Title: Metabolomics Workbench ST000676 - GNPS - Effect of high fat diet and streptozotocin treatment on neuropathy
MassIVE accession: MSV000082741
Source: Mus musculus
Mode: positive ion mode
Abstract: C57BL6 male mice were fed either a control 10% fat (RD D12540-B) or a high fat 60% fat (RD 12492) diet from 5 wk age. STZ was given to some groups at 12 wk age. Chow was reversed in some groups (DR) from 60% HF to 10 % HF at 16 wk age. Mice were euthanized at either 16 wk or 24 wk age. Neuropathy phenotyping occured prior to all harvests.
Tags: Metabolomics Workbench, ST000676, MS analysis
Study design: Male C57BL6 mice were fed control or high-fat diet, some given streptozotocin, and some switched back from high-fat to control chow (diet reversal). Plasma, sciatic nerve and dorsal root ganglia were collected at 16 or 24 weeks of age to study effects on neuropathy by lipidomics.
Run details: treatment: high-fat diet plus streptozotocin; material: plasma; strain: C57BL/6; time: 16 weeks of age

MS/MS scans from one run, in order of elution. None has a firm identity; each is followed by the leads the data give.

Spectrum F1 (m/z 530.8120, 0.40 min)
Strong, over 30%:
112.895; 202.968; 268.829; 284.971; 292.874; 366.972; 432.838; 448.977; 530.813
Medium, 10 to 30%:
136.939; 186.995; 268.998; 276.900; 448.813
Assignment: Reads as inorganic or metal-containing ion. (p = 0.80)

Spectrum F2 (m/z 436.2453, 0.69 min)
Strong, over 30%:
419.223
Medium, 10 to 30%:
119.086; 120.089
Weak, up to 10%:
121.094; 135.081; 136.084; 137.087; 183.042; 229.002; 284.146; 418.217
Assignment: Small ions: 135.081 C9H11O+, 119.086 C9H11+.

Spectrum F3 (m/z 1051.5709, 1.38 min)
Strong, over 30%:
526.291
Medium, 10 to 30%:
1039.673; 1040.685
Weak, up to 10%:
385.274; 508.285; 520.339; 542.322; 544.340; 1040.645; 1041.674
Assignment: Best ion formula, uncertain: C54H89N2O14P2+. This ion alone may not settle the call.

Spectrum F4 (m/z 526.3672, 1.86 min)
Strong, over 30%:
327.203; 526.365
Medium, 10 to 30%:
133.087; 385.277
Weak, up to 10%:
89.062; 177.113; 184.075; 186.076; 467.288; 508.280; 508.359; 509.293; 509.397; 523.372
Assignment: Losses from the precursor: H2O to 508.359. Small ions: 133.087 C6H13O3+. Often a marker: 133.087 (polyethylene glycol unit); isomers are possible. Ranked ion formulas (unconfirmed): C27H53NNaO7+ (58% of fragment height).

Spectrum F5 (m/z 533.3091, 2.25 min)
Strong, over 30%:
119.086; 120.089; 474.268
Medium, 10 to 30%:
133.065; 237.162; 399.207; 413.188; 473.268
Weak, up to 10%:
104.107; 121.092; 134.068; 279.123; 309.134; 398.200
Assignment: Small ions: 119.086 C9H11+, 104.107 C5H14NO+.

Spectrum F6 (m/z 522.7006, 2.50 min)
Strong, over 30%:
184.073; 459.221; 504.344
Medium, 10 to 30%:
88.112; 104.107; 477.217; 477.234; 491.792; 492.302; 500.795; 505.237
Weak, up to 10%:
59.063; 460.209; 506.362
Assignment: Small ions: 104.107 C5H14NO+, 88.112 C5H14N+. Often a marker: 104.107 (choline); isomers are possible.

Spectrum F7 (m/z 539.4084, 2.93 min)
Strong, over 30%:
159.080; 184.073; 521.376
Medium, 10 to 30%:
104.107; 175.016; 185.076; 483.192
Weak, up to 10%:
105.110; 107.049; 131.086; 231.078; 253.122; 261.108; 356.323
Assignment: Small ions: 131.086 C10H11+, 104.107 C5H14NO+. Often a marker: 104.107 (choline); isomers are possible.

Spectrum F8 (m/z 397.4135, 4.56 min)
Strong, over 30%:
59.063; 338.340 [C22H44NO+ (loss of C3H9N)]
Medium, 10 to 30%:
321.314
Weak, up to 10%:
60.064; 60.082; 173.040; 303.303
Assignment: Likely formula C25H53N2O ([M]+, ion C25H53N2O+). (p = 0.72).
Structure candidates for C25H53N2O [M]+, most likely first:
  CCCCCCCCCCCCCCCCCCC(=O)NCCC[N+](C)(C)C (in silico), p=10%
  CC(C)CCCC(C)CCCC(C)CCCC(C)CC(=O)NCC[N+](C)(C)C, p=3%
  something else, p=87%

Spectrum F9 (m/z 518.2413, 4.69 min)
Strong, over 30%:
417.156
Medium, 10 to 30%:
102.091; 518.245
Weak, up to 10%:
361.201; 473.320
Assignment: Ranked ion formulas (unconfirmed): C24H40NO9S+ (72% of fragment height).

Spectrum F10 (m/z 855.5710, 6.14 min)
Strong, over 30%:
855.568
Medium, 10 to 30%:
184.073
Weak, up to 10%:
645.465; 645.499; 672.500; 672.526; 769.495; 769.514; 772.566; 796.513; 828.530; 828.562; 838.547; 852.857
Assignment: Losses from the precursor: NH3 to 838.547, HCN to 828.562.

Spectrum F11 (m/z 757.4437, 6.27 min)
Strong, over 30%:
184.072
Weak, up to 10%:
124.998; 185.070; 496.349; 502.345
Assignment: Ranked ion formulas (unconfirmed): C36H66N2NaO13+ (93% of fragment height).

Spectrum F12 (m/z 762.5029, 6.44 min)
Strong, over 30%:
184.072; 582.544 [C36H72NO4+ (loss of C5H2NaO4P)]; 600.558; 621.495 [C36H71NaO4P+ (loss of C5H3NO4)]; 762.499 [precursor]
Medium, 10 to 30%:
185.078; 719.462 [C39H69NaO8P+ (loss of C2H5N)]
Weak, up to 10%:
164.008; 186.077; 282.275; 300.288; 564.528; 744.589; 760.156
Assignment: Ion formula C41H74NNaO8P+; adduct and structure open. This ion alone may not settle the call. (p = 0.98)

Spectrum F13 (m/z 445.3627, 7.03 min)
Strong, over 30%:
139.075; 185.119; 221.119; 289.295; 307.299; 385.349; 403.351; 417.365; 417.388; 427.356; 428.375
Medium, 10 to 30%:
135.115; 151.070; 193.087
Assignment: Losses from the precursor: C2H2O to 403.351.

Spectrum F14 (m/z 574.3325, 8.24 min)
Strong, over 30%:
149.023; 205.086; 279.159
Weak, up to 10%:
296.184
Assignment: Ranked ion formulas (unconfirmed): C30H49NNaO8+ (100% of fragment height).

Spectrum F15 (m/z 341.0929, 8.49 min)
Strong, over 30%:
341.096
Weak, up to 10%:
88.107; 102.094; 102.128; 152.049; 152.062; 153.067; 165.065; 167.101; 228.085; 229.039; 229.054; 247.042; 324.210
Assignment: Small ions: 102.128 C6H16N+.
